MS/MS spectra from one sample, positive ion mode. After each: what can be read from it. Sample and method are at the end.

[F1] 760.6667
283.2622 [94] [C18H35O2+]
284.2649 [20]
285.2704 [6]
311.2940 [100] [C20H39O2+]
312.2992 [17]
313.3021 [5]
[M+NH4]+ of C44H86O8; probably CCCCCCCCCCCCCCCCCC(=O)OCCOCCOCCOCCOCCOC(=O)CCCCCCCCCCCCCCC or a near isomer. RT 564 s.
Ranked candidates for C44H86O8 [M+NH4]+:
  78% CCCCCCCCCCCCCCCCCC(=O)OCCOCCOCCOCCOCCOC(=O)CCCCCCCCCCCCCCC
  22% something else

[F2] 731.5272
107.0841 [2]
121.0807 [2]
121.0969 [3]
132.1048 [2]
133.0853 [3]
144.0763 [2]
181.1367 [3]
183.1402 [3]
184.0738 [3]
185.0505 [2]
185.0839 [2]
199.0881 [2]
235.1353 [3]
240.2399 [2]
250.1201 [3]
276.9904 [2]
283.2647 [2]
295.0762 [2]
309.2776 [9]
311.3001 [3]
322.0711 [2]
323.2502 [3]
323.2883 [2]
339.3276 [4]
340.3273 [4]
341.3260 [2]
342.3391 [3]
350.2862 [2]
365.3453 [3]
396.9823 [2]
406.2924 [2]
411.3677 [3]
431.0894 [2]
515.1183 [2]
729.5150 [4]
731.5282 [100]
Ion formula probably C38H76NaO11+. This ion alone may not settle the call. RT 521 s.

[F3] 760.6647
262.2485 [5]
283.2627 [100] [C18H35O2+]
284.2660 [18]
311.2939 [91] [C20H39O2+]
312.2956 [20]
[M+NH4]+ of C44H86O8; probably CCCCCCCCCCCCCCCCCC(=O)OCCOCCOCCOCCOCCOC(=O)CCCCCCCCCCCCCCC or a near isomer. RT 562 s.
Ranked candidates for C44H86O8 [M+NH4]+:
  77% CCCCCCCCCCCCCCCCCC(=O)OCCOCCOCCOCCOCCOC(=O)CCCCCCCCCCCCCCC
  23% something else

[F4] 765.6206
205.1945 [1] [C15H25+]
283.2635 [2] [C18H35O2+]
311.2949 [2] [C20H39O2+]
312.2974 [1]
582.4589 [1]
765.6204 [100] [C44H86NaO8+ precursor]
[M+Na]+ of C44H86O8; a weak lead is CCCCCCCCCCCCCCCCCC(=O)OCCOCCOCCOCCOCCOC(=O)CCCCCCCCCCCCCCC or something close to it. This ion alone may not settle the call. RT 557 s.

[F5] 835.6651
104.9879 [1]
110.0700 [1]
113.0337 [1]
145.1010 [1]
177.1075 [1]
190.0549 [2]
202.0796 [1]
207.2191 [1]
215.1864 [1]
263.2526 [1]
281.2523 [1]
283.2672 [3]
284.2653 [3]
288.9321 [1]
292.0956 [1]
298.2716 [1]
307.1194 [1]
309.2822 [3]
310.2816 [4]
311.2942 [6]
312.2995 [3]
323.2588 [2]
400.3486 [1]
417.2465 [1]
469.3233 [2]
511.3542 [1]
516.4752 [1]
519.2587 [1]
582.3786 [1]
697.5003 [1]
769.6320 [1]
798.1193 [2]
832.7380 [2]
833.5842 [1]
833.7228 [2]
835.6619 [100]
Fragments with one fitting formula: 145.1010 C11H13+, 113.0337 C4H5N2O2+. RT 549 s.

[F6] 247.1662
107.0579 [11]
124.0857 [100] [C6H10N3+]
146.0687 [6]
148.0855 [25] [C8H10N3+ loss of C4H9N3]
150.0981 [6]
165.1201 [10]
202.0723 [6]
202.1157 [5]
Ion formula probably C12H19N6+. This scan alone may not settle the call. RT 508 s.

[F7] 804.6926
283.2639 [100] [C18H35O2+]
284.2666 [24]
311.2937 [92] [C20H39O2+]
312.2986 [18]
801.5701 [11]
802.5775 [8]
[M+NH4]+ of C46H90O9; probably CCCCCCCCCCCCCCCCCC(=O)OCCOCCOCCOCCOCCOCCOC(=O)CCCCCCCCCCCCCCC or a near isomer. RT 541 s.
Ranked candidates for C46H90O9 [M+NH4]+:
  73% CCCCCCCCCCCCCCCCCC(=O)OCCOCCOCCOCCOCCOCCOC(=O)CCCCCCCCCCCCCCC
  27% something else

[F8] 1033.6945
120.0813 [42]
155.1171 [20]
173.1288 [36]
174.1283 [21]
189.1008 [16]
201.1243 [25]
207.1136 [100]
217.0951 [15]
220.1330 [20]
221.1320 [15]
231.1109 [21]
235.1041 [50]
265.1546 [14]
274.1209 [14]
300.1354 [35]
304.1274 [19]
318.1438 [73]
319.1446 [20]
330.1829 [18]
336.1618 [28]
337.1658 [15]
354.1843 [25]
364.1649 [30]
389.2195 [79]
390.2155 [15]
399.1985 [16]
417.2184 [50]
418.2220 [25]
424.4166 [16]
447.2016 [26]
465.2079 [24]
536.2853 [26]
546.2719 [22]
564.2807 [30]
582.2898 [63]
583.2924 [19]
Fragments with one fitting formula: 174.1283 C12H16N+, 120.0813 C8H10N+. Commonly read as 120.0813 (phenylalanine immonium), though other structures fit. RT 518 s.

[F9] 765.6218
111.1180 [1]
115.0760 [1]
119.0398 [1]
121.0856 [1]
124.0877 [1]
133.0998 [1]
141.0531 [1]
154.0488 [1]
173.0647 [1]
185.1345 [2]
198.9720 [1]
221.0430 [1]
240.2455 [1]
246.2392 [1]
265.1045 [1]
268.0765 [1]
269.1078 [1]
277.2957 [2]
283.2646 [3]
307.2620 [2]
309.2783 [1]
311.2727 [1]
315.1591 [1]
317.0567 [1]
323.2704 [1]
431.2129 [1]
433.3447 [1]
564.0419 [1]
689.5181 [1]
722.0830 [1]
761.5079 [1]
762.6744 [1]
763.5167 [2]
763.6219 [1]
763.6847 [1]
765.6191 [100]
Ion formula probably C44H86NaO8+. This ion alone may not settle the call. RT 555 s.

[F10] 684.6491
107.0848 [5] [C8H11+]
111.1165 [6] [C8H15+]
113.0952 [5] [C7H13O+]
120.0807 [5] [C8H10N+]
121.1004 [5] [C9H13+]
137.0943 [5]
137.1396 [6]
173.1514 [6]
190.8966 [6]
223.0950 [7]
226.8604 [6]
252.2691 [10] [C17H34N+]
254.2880 [6]
257.0955 [5]
258.1586 [5]
262.2552 [5]
262.8269 [6]
264.2712 [33]
265.2588 [14]
282.2793 [100] [C18H36NO+]
283.2856 [15]
284.2798 [5]
300.2896 [62] [C18H38NO2+]
301.2788 [5]
310.2715 [5] [C19H36NO2+]
335.7656 [6]
359.1797 [5]
371.0197 [5]
387.2551 [5]
407.1883 [5]
431.2701 [6]
586.5117 [5]
648.6315 [8] [C42H82NO3+ loss of 2 H2O]
666.6394 [24] [C42H84NO4+ loss of H2O]
667.6381 [12]
668.6451 [6]
Likely formula C42H85NO5 ([M+H]+, ion C42H86NO5+). RT 559 s.

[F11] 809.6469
283.2645 [2] [C18H35O2+]
284.2664 [2]
311.2935 [1] [C20H39O2+]
312.2970 [1]
809.6474 [100] [C46H90NaO9+ precursor]
[M+Na]+ of C46H90O9; a weak lead is CCCCCCCCCCCCCCCCCC(=O)OCCOCCOCCOCCOCCOCCOC(=O)CCCCCCCCCCCCCCC or something close to it. This ion alone may not settle the call. RT 537 s.

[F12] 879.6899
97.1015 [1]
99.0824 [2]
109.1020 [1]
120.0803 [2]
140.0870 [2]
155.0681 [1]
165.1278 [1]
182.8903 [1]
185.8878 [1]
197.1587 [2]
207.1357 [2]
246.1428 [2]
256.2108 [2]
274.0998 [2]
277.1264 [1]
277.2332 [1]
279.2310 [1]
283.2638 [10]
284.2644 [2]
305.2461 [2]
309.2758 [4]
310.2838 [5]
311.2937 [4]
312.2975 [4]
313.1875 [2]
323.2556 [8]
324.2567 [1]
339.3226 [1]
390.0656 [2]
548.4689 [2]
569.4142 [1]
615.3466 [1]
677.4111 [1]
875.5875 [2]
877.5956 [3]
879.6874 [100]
Fragments with one fitting formula: 165.1278 C11H17O+, 120.0803 C8H10N+, 109.1020 C8H13+, 97.1015 C7H13+. RT 526 s.

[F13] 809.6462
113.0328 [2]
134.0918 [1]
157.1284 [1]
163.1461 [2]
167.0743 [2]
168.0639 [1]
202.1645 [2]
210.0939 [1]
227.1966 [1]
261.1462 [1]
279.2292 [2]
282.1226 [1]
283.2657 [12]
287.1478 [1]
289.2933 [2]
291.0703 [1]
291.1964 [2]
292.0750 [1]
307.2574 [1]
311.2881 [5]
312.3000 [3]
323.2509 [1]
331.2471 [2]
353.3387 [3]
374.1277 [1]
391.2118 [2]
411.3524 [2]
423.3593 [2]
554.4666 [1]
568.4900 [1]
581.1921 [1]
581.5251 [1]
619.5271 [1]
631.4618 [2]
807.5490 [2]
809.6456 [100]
Ion formula probably C46H90NaO9+. This ion alone may not settle the call. RT 531 s.

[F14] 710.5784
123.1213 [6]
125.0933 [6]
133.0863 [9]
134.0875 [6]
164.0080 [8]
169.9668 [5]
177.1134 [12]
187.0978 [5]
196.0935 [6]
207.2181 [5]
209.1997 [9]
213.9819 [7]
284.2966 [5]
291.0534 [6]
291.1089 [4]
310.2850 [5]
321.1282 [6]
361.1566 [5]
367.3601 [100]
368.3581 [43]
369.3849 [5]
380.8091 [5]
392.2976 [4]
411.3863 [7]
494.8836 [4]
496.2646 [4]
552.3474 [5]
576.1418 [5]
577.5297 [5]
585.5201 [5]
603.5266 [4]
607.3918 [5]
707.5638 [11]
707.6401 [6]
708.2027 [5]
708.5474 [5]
The ion is C38H80NO10+. This scan alone may not settle the call. RT 550 s.

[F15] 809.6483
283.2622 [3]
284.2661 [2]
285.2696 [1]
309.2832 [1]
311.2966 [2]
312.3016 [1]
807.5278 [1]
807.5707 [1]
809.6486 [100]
Ion formula probably C46H90NaO9+. This ion alone may not settle the call. RT 535 s.

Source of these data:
Organism: Actinomycetes
Study: T ISH SEVEN STRAIN MODELLING
Accession: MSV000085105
